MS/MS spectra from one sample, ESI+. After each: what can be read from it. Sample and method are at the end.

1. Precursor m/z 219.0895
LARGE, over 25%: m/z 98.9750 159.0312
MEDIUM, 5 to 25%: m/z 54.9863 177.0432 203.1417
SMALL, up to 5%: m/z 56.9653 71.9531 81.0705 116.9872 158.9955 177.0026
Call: Likely metal adduct ion. It comes off at 211 s.

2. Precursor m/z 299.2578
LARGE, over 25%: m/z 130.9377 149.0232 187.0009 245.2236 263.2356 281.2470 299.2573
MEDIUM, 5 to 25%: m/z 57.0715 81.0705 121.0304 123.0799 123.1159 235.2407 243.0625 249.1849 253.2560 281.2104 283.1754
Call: Mass differences fit H2O to 281.2470, 2 H2O to 263.2356, CH2O2 + H2O to 235.2407. Small ions: 123.1159 C9H15+, 81.0705 C6H9+. It comes off at 68 s.

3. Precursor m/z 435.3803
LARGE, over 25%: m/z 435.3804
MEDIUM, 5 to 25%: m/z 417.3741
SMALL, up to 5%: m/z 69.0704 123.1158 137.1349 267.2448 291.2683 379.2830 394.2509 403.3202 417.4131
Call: Small ions: 123.1158 C9H15+, 69.0704 C5H9+. It comes off at 225 s.

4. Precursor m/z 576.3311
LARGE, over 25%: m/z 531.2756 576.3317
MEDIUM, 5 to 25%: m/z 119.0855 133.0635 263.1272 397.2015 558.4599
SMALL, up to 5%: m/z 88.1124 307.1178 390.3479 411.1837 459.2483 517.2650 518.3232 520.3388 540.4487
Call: Small ions: 119.0855 C9H11+, 88.1124 C5H14N+. It comes off at 135 s.

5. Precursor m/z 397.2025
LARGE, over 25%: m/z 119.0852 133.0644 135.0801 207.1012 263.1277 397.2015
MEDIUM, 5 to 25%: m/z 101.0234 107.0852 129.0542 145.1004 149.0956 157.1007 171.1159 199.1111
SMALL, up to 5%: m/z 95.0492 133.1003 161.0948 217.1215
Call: Ion formula probably C24H29O5+. It comes off at 71 s.
Chance of each structure for C24H30O6 [M+H-H2O]+: Dimethyldibenzylidene sorbitol, Cc1ccc(C2OC3COC(c4ccc(C)c(C)c4)OC3C(C(O)CO)O2)cc1C 0.10 | Cc1cc(C)cc(C2OC3COC(c4cc(C)cc(C)c4)OC3C(C(O)CO)O2)c1 0.03 | not listed 0.87
Annotated peaks: 95.0492 C6H7O+ | 101.0234 C4H5O3+ | 107.0852 C8H11+ | 119.0852 C9H11+ | 129.0542 C6H9O3+ | 133.0644 C9H9O+ | 133.1003 C10H13+ | 135.0801 C9H11O+ | 145.1004 C11H13+ | 149.0956 C10H13O+ | 157.1007 C12H13+ | 161.0948 C11H13O+ | 171.1159 C13H15+ | 199.1111 C14H15O+ | 207.1012 C12H15O3+ | 217.1215 C14H17O2+ | 263.1277 C15H19O4+ | 397.2015 C24H29O5+ precursor

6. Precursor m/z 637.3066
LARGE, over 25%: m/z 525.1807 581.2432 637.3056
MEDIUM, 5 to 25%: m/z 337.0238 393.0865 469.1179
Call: Ion formula probably C33H51O8P2+. Another ion of the same compound would help confirm this. It comes off at 154 s.
Annotated peaks: 393.0865 C15H23O8P2+ | 469.1179 C21H27O8P2+ | 525.1807 C25H35O8P2+ | 581.2432 C29H43O8P2+ | 637.3056 C33H51O8P2+ precursor

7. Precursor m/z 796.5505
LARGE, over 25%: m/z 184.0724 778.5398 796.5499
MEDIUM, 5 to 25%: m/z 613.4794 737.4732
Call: Ion formula probably C44H79NO9P+. It comes off at 259 s.
Annotated peaks: 184.0724 C5H15NO4P+ | 737.4732 C41H70O9P+ | 778.5398 C44H77NO8P+ | 796.5499 C44H79NO9P+ precursor

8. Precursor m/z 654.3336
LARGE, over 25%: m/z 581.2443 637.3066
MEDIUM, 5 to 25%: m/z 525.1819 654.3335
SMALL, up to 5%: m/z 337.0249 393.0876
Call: [M+NH4]+ of C33H50O8P2; best candidate, uncertain: CC(C)(C)c1ccc(OP2(=O)OCC3(CO2)COP(=O)(Oc2ccc(C(C)(C)C)cc2C(C)(C)C)OC3)c(C(C)(C)C)c1. It comes off at 165 s.
Chance of each structure for C33H50O8P2 [M+NH4]+: CC(C)(C)c1ccc(OP2(=O)OCC3(CO2)COP(=O)(Oc2ccc(C(C)(C)C)cc2C(C)(C)C)OC3)c(C(C)(C)C)c1 0.63 | not listed 0.37
Annotated peaks: 525.1819 C25H35O8P2+ | 581.2443 C29H43O8P2+ | 637.3066 C33H51O8P2+ | 654.3335 C33H54NO8P2+ precursor

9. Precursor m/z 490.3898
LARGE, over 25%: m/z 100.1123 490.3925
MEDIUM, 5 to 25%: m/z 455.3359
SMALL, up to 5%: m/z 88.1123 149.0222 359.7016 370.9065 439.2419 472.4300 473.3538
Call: Tentative formulas, best first: C30H52NO4+, score 0.68. If right, neutral C30H51NO4, [M+H]+. Assuming C30H52NO4+: main product ions: 149.0222 C8H5O3+, 100.1123 C6H14N+, 88.1123 C5H14N+. It comes off at 227 s.

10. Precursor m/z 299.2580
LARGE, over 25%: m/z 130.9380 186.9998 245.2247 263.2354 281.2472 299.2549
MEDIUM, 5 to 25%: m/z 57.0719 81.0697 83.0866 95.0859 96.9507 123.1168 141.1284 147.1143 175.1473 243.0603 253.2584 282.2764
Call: Mass differences fit H2O to 281.2472, 2 H2O to 263.2354, 3 H2O to 245.2247. Small ions: 123.1168 C9H15+, 95.0859 C7H11+, 81.0697 C6H9+. It comes off at 175 s.

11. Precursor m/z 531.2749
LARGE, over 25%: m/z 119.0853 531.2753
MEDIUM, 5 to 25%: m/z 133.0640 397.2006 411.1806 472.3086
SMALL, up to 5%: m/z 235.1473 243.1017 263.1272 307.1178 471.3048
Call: Small ions: 119.0853 C9H11+. Tentative formulas, best first: C25H43N2O8S+, score 0.11. It comes off at 143 s.

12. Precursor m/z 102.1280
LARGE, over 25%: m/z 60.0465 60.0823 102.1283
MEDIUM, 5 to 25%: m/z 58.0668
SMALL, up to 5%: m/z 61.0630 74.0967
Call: Ion formula probably C6H16N+. It comes off at 218 s.

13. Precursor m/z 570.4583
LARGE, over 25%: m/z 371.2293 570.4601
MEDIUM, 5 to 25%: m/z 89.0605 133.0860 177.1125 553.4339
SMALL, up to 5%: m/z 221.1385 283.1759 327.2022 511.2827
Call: Ion C29H64NO9+, likely [M+NH4]+ of C29H60O9; structure open. It comes off at 115 s.

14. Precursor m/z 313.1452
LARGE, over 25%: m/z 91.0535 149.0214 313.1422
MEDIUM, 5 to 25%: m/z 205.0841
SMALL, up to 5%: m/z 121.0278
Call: Composition C19H21O4+; not identified further. This scan alone may not settle the call. It comes off at 275 s.

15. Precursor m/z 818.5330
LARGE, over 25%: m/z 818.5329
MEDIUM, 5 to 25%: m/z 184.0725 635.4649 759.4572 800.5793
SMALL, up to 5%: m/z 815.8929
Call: A weak lead: PC 36:5;O, C44H78NO9P, [M+Na]+. Another ion of the same compound would help confirm this. It comes off at 254 s.
Annotated peaks: 759.4572 C41H69NaO9P+ | 818.5329 C44H78NNaO9P+ precursor

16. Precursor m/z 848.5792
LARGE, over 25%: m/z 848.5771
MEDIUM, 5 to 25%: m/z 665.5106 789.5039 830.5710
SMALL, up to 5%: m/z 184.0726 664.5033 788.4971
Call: Probably PC 38:4;O, C46H84NO9P, as [M+Na]+. It comes off at 303 s.
Annotated peaks: 789.5039 C43H75NaO9P+ | 848.5771 C46H84NNaO9P+ precursor

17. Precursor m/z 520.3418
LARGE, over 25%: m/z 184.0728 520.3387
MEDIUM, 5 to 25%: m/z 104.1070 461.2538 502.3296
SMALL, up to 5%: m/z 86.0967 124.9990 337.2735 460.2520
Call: A weak lead: LPC 18:2, C26H50NO7P, [M+H]+. It comes off at 91 s.
Annotated peaks: 104.1070 C5H14NO+ | 124.9990 C2H6O4P+ | 184.0728 C5H15NO4P+ | 502.3296 C26H49NO6P+ | 520.3387 C26H51NO7P+ precursor

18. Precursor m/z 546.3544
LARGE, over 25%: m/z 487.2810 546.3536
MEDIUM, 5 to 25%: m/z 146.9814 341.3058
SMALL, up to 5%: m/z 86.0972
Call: A weak lead: LPC 18:0, C26H54NO7P, [M+Na]+. It comes off at 138 s.
Annotated peaks: 146.9814 C2H5NaO4P+ | 341.3058 C21H41O3+ | 487.2810 C23H45NaO7P+ | 546.3536 C26H54NNaO7P+ precursor

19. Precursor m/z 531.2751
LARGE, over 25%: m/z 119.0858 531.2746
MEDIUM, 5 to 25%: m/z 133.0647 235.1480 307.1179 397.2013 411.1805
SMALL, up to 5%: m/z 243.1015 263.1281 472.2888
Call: Ion formula probably C33H39O6+. Another ion of the same compound would help confirm this. It comes off at 133 s.
Annotated peaks: 119.0858 C9H11+ | 133.0647 C9H9O+ | 235.1480 C18H19+ | 307.1179 C16H19O6+ | 397.2013 C24H29O5+ | 411.1805 C24H27O6+ | 531.2746 C33H39O6+ precursor

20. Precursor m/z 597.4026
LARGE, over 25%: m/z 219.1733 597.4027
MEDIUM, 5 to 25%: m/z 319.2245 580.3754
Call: Tentative formulas, best first: C34H53N4O5+, score 0.23. It comes off at 202 s.

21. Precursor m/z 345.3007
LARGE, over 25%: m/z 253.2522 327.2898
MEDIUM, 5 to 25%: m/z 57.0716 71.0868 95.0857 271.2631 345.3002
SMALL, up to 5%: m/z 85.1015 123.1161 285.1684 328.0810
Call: A weak lead: MG 17:0, C20H40O4, [M+H]+. It comes off at 199 s.
Annotated peaks: 95.0857 C7H11+ | 253.2522 C17H33O+ | 271.2631 C17H35O2+ | 327.2898 C20H39O3+ | 345.3002 C20H41O4+ precursor

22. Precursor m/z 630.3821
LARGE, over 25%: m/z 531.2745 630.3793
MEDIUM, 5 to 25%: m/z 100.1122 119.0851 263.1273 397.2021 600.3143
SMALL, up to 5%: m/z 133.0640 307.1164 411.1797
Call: Small ions: 119.0851 C9H11+, 100.1122 C6H14N+. Tentative formulas, best first: C39H52NO6+, score 0.11. It comes off at 165 s.

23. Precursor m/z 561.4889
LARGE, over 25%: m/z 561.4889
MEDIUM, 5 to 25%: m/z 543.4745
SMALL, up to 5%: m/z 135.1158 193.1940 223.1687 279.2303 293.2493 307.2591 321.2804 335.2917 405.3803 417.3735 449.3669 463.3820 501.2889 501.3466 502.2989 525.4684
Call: Ion formula probably C36H65O4+. It comes off at 186 s.
Annotated peaks: 135.1158 C10H15+ | 193.1940 C14H25+ | 223.1687 C14H23O2+ | 279.2303 C18H31O2+ | 417.3735 C28H49O2+ | 525.4684 C36H61O2+ | 543.4745 C36H63O3+ | 561.4889 C36H65O4+ precursor

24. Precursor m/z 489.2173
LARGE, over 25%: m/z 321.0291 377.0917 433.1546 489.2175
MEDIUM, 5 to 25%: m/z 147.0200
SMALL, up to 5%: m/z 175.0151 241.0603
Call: Mass differences fit C4H8 to 433.1546. Tentative formulas, best first: C28H35NaO4P+, score 0.10. It comes off at 135 s.

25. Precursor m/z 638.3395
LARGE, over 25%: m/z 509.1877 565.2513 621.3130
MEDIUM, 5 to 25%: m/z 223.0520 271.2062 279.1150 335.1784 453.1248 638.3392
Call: Ion formula probably C33H54NO7P2+. It comes off at 279 s.
Chance of each structure for C33H50O7P2 [M+NH4]+: CC(C)(C)c1ccc(OP2OCC3(CO2)COP(=O)(Oc2ccc(C(C)(C)C)cc2C(C)(C)C)OC3)c(C(C)(C)C)c1 0.39 | not listed 0.61
Annotated peaks: 223.0520 C11H12O3P+ | 271.2062 C19H27O+ | 621.3130 C33H51O7P2+ | 638.3392 C33H54NO7P2+ precursor

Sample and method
This injection: run type: pooled QC
Title: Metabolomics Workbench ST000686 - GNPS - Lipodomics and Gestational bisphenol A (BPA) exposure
